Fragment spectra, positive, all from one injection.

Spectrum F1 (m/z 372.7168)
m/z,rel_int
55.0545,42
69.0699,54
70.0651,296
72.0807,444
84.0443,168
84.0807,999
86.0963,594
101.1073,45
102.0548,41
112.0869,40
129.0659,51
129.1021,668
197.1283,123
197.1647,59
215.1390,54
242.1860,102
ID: Low-mass fragments fit 129.1021 C6H13N2O+, 129.0659 C5H9N2O2+, 86.0963 C5H12N+, 84.0807 C5H10N+, 84.0443 C4H6NO+, 72.0807 C4H10N+, 70.0651 C4H8N+, 69.0699 C5H9+. Often a marker: 86.0963 (leucine or isoleucine immonium), 84.0807 (lysine or pipecolate immonium), 84.0443 (glutamate or glutamine fragment); isomers are possible. Eluted at 3.7 min.

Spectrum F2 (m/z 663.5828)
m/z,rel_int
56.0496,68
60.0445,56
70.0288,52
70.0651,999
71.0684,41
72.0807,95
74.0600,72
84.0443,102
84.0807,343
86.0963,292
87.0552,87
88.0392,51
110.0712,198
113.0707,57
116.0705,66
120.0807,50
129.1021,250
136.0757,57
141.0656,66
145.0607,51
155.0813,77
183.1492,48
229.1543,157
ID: Low-mass fragments fit 155.0813 C7H11N2O2+, 145.0607 C5H9N2O3+, 141.0656 C6H9N2O2+, 136.0757 C8H10NO+, 129.1021 C6H13N2O+, 120.0807 C8H10N+, 116.0705 C5H10NO2+, 113.0707 C5H9N2O+, 110.0712 C5H8N3+, 88.0392 C3H6NO2+, 87.0552 C3H7N2O+, 86.0963 C5H12N+, 84.0807 C5H10N+, 84.0443 C4H6NO+, 74.0600 C3H8NO+, 72.0807 C4H10N+, 70.0651 C4H8N+, 70.0288 C3H4NO+, 60.0445 C2H6NO+, 56.0496 C3H6N+. Often a marker: 110.0712 (histidine immonium), 86.0963 (leucine or isoleucine immonium), 84.0807 (lysine or pipecolate immonium); isomers are possible. Candidate ion formulas, none certain: C44H75N2O2+ 0.21. Eluted at 3.8 min.

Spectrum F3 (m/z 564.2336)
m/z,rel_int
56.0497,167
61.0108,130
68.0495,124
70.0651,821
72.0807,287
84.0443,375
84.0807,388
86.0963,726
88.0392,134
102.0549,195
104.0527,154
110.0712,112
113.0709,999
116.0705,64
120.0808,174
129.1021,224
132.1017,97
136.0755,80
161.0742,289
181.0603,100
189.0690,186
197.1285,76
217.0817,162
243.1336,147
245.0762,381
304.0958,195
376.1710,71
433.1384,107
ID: Low-mass fragments fit 136.0755 C8H10NO+, 132.1017 C6H14NO2+, 129.1021 C6H13N2O+, 120.0808 C8H10N+, 116.0705 C5H10NO2+, 113.0709 C5H9N2O+, 110.0712 C5H8N3+, 102.0549 C4H8NO2+, 88.0392 C3H6NO2+, 86.0963 C5H12N+, 84.0807 C5H10N+, 84.0443 C4H6NO+, 72.0807 C4H10N+, 70.0651 C4H8N+, 68.0495 C4H6N+, 56.0497 C3H6N+. Often a marker: 120.0808 (phenylalanine immonium), 86.0963 (leucine or isoleucine immonium), 84.0807 (lysine or pipecolate immonium); isomers are possible. Eluted at 3.9 min.

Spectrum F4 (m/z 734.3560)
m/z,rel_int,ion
56.0497,117,C3H6N+
60.0446,206,C2H6NO+
70.0651,999,C4H8N+
72.0807,276,C4H10N+
74.0600,242,C3H8NO+
84.0444,546,C4H6NO+
84.0808,477,C5H10N+
86.0964,849,C5H12N+
88.0394,144,C3H6NO2+
102.0550,298,C4H8NO2+
110.0712,200,C5H8N3+
120.0809,150,C8H10N+
125.0709,140,C6H9N2O+
127.0865,83,C6H11N2O+
129.1022,403,C6H13N2O+
139.0500,100,C6H7N2O2+
153.0659,178,C7H9N2O2+
171.0762,216,C7H11N2O3+
173.0917,98,C7H13N2O3+
181.0606,214,C8H9N2O3+
199.0714,88,C8H11N2O4+
227.0656,162,C9H11N2O5+
286.1033,105,
468.1709,121,
486.1829,134,
504.1924,129,C19H30N5O11+
599.2693,91,
617.2749,103,C25H41N6O12+
ID: Ion C30H52N7O14+, likely [M+H]+ of C30H51N7O14; structure open. Class: Polypeptides. Confidence 0.78. Eluted at 3.9 min.

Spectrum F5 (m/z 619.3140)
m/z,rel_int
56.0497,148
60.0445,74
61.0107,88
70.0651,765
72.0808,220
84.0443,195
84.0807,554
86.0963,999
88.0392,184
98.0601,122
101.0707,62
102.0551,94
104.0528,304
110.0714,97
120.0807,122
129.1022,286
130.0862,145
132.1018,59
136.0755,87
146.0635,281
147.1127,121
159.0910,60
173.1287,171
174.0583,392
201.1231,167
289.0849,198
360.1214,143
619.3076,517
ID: Low-mass fragments fit 173.1287 C8H17N2O2+, 159.0910 C10H11N2+, 147.1127 C6H15N2O2+, 136.0755 C8H10NO+, 132.1018 C6H14NO2+, 130.0862 C6H12NO2+, 129.1022 C6H13N2O+, 120.0807 C8H10N+, 110.0714 C5H8N3+, 102.0551 C4H8NO2+, 101.0707 C4H9N2O+, 98.0601 C5H8NO+, 88.0392 C3H6NO2+, 86.0963 C5H12N+, 84.0807 C5H10N+, 84.0443 C4H6NO+, 72.0808 C4H10N+, 70.0651 C4H8N+, 60.0445 C2H6NO+, 56.0497 C3H6N+. Often a marker: 86.0963 (leucine or isoleucine immonium), 84.0807 (lysine or pipecolate immonium), 84.0443 (glutamate or glutamine fragment); isomers are possible. Eluted at 3.9 min.

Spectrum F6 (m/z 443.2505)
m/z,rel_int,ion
70.0651,999,C4H8N+
72.0807,450,C4H10N+
84.0808,46,C5H10N+
86.0963,277,C5H12N+
107.0491,106,C7H7O+
116.0705,98,C5H10NO2+
201.1232,152,C9H17N2O3+
206.1175,113,C12H16NO2+
207.1208,57,
213.0866,44,C9H13N2O4+
215.1388,128,C10H19N2O3+
229.1193,106,
229.1542,404,C11H21N2O3+
ID: Tentative composition C20H35N4O7+. Another ion of the same compound would help confirm this. Confidence 0.76. Eluted at 4.0 min.

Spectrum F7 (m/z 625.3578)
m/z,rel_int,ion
70.0651,999,C4H8N+
72.0806,102,C4H10N+
84.0443,78,C4H6NO+
84.0807,122,C5H10N+
86.0963,390,C5H12N+
98.0600,100,C5H8NO+
110.0711,71,C5H8N3+
120.0807,126,C8H10N+
126.0547,72,C6H8NO2+
129.1021,73,C6H13N2O+
183.1490,200,C10H19N2O+
211.1436,153,C11H19N2O2+
415.2202,49,
512.2701,138,C23H38N5O8+
625.3557,148,precursor
ID: Ion C29H49N6O9+, likely [M+H]+ of C29H48N6O9; structure open. Class: Polypeptides. Confidence 0.88. Eluted at 4.1 min.

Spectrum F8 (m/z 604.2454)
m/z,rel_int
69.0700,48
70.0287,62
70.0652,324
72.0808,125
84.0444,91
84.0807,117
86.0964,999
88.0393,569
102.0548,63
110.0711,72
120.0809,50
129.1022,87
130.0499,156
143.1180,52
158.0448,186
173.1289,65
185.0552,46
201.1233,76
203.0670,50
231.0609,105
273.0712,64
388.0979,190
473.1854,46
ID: Low-mass fragments fit 158.0448 C6H8NO4+, 143.1180 C7H15N2O+, 130.0499 C5H8NO3+, 129.1022 C6H13N2O+, 120.0809 C8H10N+, 110.0711 C5H8N3+, 102.0548 C4H8NO2+, 88.0393 C3H6NO2+, 86.0964 C5H12N+, 84.0807 C5H10N+, 84.0444 C4H6NO+, 72.0808 C4H10N+, 70.0652 C4H8N+, 70.0287 C3H4NO+. Often a marker: 86.0964 (leucine or isoleucine immonium), 70.0652 (proline immonium); isomers are possible. Candidate ion formulas, none certain: C24H38N5O13+ 0.32. Eluted at 4.1 min.

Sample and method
Organism: Mus musculus
Instrument: Q Exactive
Study: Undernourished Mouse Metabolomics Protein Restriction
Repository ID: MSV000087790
